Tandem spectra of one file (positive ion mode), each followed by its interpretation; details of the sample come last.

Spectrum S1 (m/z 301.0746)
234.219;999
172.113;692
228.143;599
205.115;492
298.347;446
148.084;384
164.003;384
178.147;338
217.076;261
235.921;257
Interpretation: Ion formula probably C18H15NaOP+. Another ion of the same compound would help confirm this. Some main peaks are unassigned, so the spectrum may be mixed. The spectrum may be mixed. RT = 11.9 min Energy setting: 15.

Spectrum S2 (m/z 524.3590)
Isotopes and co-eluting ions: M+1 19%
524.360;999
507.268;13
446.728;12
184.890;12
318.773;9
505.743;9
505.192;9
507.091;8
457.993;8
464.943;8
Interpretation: Reads as multiply charged ion. Another ion of the same compound would help confirm this. (p = 0.90). RT = 10.5 min Energy setting: 15.

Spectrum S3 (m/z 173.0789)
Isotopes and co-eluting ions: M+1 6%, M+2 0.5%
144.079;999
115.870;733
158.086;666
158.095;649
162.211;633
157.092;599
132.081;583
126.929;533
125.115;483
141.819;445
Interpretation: No confident match or formula. RT = 12.5 min Energy setting: 15.

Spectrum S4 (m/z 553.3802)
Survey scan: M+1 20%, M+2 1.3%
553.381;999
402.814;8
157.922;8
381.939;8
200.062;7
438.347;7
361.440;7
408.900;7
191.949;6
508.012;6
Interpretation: Reads as multiply charged ion. Another ion of the same compound would help confirm this. (p = 0.90). RT = 10.8 min Energy setting: 15.

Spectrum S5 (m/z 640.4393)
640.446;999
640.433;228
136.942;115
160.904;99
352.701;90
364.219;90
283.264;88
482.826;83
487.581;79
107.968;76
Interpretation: Reads as multiply charged ion. Another ion of the same compound would help confirm this. (p = 0.90) The spectrum may be mixed. RT = 11.9 min Energy setting: 15.

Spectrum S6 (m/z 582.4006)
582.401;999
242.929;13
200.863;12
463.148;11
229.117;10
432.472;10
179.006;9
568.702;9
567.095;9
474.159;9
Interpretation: Reads as multiply charged ion. Another ion of the same compound would help confirm this. (p = 0.90) The spectrum may be mixed. RT = 11.0 min Energy setting: 15.

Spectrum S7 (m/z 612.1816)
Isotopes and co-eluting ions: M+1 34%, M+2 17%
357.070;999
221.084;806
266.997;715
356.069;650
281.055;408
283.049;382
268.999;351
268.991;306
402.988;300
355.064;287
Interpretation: Reads as siloxane background ion. This scan alone may not settle the call. (p = 0.93). RT = 12.4 min Energy setting: 15.

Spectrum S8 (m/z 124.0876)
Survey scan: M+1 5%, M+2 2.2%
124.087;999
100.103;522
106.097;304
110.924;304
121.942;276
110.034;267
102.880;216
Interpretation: Ion formula probably C6H10N3+. This scan alone may not settle the call. Some main peaks are unassigned, so the spectrum may be mixed. RT = 11.6 min Energy setting: 15.

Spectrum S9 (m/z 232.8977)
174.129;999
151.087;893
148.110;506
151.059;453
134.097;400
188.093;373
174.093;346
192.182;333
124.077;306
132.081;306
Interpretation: Unknown. The spectrum may be mixed. RT = 11.8 min Energy setting: 15.

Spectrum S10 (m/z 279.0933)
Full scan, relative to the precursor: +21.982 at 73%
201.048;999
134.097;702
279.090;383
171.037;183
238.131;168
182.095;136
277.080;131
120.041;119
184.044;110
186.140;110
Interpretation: Likely Triphenylphosphine oxide, O=P(c1ccccc1)(c1ccccc1)c1ccccc1 (C18H15OP, [M+H]+). RT = 12.1 min Energy setting: 15.

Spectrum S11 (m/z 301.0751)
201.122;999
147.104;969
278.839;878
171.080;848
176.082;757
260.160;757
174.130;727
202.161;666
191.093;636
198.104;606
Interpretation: The ion is C18H15NaOP+. Another ion of the same compound would help confirm this. Some main peaks are unassigned, so the spectrum may be mixed. The spectrum may be mixed. RT = 11.0 min Energy setting: 15.

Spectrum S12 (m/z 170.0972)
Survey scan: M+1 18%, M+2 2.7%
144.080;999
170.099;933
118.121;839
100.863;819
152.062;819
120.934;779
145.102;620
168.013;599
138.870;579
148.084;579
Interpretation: The ion is C12H12N+. This scan alone may not settle the call. Some main peaks are unassigned, so the spectrum may be mixed. RT = 11.5 min Energy setting: 15.

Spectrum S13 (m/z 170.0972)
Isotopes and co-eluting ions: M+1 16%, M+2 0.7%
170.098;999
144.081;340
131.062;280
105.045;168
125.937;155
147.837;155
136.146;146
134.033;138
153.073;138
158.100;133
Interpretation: Ion formula probably C12H12N+. This scan alone may not settle the call. RT = 12.2 min Energy setting: 15.

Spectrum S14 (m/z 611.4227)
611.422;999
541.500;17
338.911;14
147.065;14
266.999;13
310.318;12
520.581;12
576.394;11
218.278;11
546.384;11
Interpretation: Reads as multiply charged ion. Another ion of the same compound would help confirm this. (p = 0.90) The spectrum may be mixed. RT = 11.3 min Energy setting: 15.

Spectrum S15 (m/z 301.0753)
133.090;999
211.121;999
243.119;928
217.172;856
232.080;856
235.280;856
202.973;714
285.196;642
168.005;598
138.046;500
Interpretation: The ion is C18H15NaOP+. Another ion of the same compound would help confirm this. Some main peaks are unassigned, so the spectrum may be mixed. The spectrum may be mixed. RT = 11.4 min Energy setting: 15.

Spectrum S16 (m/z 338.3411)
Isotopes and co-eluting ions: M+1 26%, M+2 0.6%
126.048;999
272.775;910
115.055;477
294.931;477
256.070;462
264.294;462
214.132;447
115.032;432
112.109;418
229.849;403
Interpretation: Ion formula probably C22H44NO+. This scan alone may not settle the call. Some main peaks are unassigned, so the spectrum may be mixed. RT = 11.0 min Energy setting: 15.

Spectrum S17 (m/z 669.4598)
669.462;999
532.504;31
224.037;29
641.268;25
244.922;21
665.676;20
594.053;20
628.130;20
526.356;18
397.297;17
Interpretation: Reads as multiply charged ion. Another ion of the same compound would help confirm this. (p = 0.90) The spectrum may be mixed. RT = 12.0 min Energy setting: 15.

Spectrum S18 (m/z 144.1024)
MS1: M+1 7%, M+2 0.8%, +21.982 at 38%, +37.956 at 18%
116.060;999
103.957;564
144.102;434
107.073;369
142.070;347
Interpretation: Ion formula probably C7H14NO2+. RT = 11.7 min Energy setting: 15.

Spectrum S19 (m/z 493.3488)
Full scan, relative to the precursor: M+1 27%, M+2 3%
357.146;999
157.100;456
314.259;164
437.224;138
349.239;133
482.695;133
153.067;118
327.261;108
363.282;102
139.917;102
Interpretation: Ion formula probably C27H50NaO6+. This scan alone may not settle the call. Some main peaks are unassigned, so the spectrum may be mixed. RT = 11.6 min Energy setting: 15.

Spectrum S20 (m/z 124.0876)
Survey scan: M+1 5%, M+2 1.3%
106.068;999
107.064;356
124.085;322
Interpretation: The ion is C6H10N3+. This scan alone may not settle the call. Some main peaks are unassigned, so the spectrum may be mixed. RT = 10.5 min Energy setting: 15.

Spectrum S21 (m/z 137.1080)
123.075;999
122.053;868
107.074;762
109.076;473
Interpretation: The ion is C8H13N2+. This scan alone may not settle the call. Some main peaks are unassigned, so the spectrum may be mixed. The spectrum may be mixed. RT = 11.6 min Energy setting: 15.

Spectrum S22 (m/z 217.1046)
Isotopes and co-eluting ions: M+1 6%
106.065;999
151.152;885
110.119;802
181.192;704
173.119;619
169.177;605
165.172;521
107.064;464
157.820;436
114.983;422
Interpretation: Low-mass fragments fit 106.065 C7H8N+. RT = 11.5 min Energy setting: 15.

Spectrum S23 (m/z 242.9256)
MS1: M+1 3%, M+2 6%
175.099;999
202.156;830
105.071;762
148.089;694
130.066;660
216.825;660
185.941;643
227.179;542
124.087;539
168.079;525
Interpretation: No confident match or formula. RT = 12.1 min Energy setting: 15.

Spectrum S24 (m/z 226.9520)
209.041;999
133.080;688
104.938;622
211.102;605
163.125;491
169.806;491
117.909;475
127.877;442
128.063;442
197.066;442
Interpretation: Unknown. RT = 11.4 min Energy setting: 15.

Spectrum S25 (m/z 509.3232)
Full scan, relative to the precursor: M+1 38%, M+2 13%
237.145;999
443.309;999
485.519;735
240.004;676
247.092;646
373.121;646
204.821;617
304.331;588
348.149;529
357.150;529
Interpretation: Ion formula probably C27H50KO6+. Another ion of the same compound would help confirm this. Some main peaks are unassigned, so the spectrum may be mixed. RT = 11.6 min Energy setting: 15.

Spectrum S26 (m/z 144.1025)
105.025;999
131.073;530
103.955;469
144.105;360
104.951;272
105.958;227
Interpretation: Ion formula probably C7H14NO2+. Some main peaks are unassigned, so the spectrum may be mixed. The spectrum may be mixed. RT = 11.2 min Energy setting: 15.

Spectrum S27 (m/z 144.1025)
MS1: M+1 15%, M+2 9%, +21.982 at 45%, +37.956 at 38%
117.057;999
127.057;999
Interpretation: Ion formula probably C7H14NO2+. This scan alone may not settle the call. Some main peaks are unassigned, so the spectrum may be mixed. RT = 12.3 min Energy setting: 15.

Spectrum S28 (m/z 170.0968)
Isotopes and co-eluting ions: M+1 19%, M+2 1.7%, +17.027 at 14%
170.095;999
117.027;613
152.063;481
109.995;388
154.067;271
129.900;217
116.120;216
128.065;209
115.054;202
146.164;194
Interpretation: The ion is C12H12N+. This scan alone may not settle the call. Some main peaks are unassigned, so the spectrum may be mixed. RT = 10.8 min Energy setting: 15.

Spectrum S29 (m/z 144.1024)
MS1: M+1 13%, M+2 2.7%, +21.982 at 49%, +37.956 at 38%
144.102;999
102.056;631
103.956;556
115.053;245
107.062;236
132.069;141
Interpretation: Ion formula probably C7H14NO2+. RT = 10.7 min Energy setting: 15.

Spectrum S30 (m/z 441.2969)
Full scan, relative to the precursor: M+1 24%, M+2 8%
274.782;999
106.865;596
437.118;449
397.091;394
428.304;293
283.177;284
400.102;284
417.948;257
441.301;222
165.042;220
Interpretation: The ion is C26H42NaO4+. Another ion of the same compound would help confirm this. Some main peaks are unassigned, so the spectrum may be mixed. RT = 11.1 min Energy setting: 15.

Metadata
Instrument: Waters SYNAPT G2-S
